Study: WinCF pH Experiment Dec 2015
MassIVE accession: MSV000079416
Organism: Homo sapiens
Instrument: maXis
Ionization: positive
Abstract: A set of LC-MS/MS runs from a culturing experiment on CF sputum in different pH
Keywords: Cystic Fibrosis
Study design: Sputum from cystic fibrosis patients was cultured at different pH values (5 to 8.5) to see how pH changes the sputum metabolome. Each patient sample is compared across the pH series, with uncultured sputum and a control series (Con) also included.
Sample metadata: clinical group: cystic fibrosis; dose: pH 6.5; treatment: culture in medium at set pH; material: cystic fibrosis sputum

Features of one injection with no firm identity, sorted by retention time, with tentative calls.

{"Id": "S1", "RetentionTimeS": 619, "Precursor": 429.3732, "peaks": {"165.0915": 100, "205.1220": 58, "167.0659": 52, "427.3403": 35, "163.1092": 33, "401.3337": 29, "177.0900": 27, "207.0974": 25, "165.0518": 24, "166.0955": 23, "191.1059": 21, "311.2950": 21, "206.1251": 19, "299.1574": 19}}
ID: Ion formula probably C29H49O2+. A better scan would help confirm this. Some main peaks are unassigned, so the spectrum may be mixed.

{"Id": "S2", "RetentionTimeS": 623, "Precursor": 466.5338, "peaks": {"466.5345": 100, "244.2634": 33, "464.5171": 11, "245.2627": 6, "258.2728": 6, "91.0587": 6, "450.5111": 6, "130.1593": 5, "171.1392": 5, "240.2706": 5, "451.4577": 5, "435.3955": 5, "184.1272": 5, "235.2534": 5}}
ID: Ion formula probably C32H68N+. A better scan would help confirm this.

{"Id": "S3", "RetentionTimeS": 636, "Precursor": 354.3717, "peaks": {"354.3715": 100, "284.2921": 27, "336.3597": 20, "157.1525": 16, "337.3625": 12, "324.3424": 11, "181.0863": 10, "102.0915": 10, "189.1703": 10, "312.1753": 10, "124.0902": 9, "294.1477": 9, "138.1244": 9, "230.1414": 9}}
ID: Ion formula probably C23H48NO+. A better scan would help confirm this.

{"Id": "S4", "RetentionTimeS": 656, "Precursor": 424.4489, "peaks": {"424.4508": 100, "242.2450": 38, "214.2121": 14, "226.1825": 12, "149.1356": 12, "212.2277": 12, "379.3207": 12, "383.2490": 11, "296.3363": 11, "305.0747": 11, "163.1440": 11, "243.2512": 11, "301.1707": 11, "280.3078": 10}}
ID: Ion formula probably C28H58NO+. Some main peaks are unassigned, so the spectrum may be mixed.

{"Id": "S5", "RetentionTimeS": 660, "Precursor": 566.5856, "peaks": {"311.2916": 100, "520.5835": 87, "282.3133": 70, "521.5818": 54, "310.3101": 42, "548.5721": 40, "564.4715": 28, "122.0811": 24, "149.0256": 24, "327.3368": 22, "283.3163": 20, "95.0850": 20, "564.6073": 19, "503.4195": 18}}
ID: Ion formula probably C37H76NO2+.

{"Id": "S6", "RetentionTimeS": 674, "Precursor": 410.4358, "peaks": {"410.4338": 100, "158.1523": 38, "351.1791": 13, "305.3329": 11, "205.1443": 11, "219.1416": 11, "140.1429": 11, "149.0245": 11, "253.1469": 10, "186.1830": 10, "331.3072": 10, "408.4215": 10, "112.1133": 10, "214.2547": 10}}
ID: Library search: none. No confident formula. By mass alone: 140.1429 C9H18N+.

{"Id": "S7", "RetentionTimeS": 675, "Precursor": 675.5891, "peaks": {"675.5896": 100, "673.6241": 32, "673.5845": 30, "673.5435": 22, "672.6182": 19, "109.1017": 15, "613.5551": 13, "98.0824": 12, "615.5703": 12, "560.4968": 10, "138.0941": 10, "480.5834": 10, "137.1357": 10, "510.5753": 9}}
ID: Ion formula probably C43H79O5+.

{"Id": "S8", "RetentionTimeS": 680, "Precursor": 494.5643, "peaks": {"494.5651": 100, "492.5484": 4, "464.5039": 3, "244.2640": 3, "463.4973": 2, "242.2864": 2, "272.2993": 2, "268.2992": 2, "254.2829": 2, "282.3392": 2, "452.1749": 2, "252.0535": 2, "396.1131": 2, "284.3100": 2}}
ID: Ion formula probably C34H72N+.
